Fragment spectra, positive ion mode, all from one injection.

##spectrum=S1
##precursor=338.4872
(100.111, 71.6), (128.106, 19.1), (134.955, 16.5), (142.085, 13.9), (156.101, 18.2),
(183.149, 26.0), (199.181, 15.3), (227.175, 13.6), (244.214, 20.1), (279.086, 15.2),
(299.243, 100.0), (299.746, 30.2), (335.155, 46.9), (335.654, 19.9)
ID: Low-mass fragments fit 100.111 C6H14N+. Eluted at 5.0 min.

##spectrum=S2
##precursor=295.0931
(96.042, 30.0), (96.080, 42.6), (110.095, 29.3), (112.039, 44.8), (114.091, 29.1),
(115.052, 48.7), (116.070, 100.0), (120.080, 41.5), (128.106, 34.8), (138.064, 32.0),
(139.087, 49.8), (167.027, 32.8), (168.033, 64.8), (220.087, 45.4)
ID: Low-mass fragments fit 116.070 C5H10NO2+. Candidate ion formulas, none certain: C13H16ClN4O2+, score 0.26; C10H19N2O6S+, score 0.10. Eluted at 4.4 min.

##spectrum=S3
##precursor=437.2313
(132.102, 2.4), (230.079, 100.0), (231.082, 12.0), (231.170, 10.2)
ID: [M+Na]+ of C18H38O10; a weak lead is Nonaethylene glycol, OCCOCCOCCOCCOCCOCCOCCOCCOCCO or something close to it. This ion alone may not settle the call. Eluted at 4.5 min.

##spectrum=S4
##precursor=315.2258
(95.084, 7.3) "C7H11+", (100.111, 50.0) "C6H14N+", (114.090, 38.8) "C6H12NO+", (118.067, 100.0), (128.106, 48.9) "C7H14NO+",
(129.103, 7.6) "C6H13N2O+", (133.085, 8.0), (142.086, 19.2) "C7H12NO2+", (143.117, 10.3) "C7H15N2O+", (156.101, 38.7) "C8H14NO2+",
(173.129, 7.8) "C8H17N2O2+", (217.137, 9.1), (244.212, 25.3), (258.229, 22.9)
ID: Best ion formula, uncertain: C16H31N2O4+. The call may need more than this one scan. Eluted at 5.2 min.

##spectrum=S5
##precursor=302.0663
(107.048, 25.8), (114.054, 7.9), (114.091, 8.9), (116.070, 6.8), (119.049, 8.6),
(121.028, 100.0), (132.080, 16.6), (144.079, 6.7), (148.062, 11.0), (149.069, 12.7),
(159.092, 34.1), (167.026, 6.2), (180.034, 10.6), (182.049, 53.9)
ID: Low-mass fragments fit 116.070 C5H10NO2+. Candidate ion formulas, none certain: C15H13ClN3O2+, score 0.50. Eluted at 4.4 min.

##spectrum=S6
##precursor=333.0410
(109.050, 6.0) "C4H5N4+", (125.003, 11.5), (134.045, 12.1) "C5H4N5+", (139.007, 3.2), (149.999, 3.2),
(167.026, 100.0), (168.033, 21.1) "C5H6N5S+", (169.022, 4.2), (200.006, 33.5) "C5H6N5S2+", (202.001, 3.7),
(268.093, 9.2), (299.058, 19.8) "C10H7N10S+ (loss of H2S)", (300.062, 4.5), (333.045, 35.8) "precursor"
ID: Best ion formula, uncertain: C10H9N10S2+. Eluted at 3.2 min.

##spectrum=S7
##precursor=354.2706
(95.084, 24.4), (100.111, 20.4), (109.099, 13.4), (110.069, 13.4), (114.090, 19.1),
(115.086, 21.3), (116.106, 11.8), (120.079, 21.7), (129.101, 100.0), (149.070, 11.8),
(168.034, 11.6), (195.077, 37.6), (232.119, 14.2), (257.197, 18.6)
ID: Low-mass fragments fit 115.086 C5H11N2O+, 100.111 C6H14N+. Eluted at 5.1 min.

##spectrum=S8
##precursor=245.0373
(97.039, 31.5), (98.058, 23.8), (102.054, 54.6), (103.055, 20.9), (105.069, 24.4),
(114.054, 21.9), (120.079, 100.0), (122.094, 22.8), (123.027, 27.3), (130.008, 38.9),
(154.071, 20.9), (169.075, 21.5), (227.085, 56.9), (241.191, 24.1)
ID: Low-mass fragments fit 102.054 C4H8NO2+. Eluted at 3.9 min.

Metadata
Source: Photorhabdus or Xenorhabdus
Mass spectrometer: impact
Preparation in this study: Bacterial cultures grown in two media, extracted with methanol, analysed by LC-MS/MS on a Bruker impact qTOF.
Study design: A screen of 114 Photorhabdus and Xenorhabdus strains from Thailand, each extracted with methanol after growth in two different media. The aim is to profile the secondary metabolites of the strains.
Material: bacterial culture extract
Method: Bruker impact qTOF LC-MS/MS
Extract: methanol
Study: PhotoXeno Thai screen
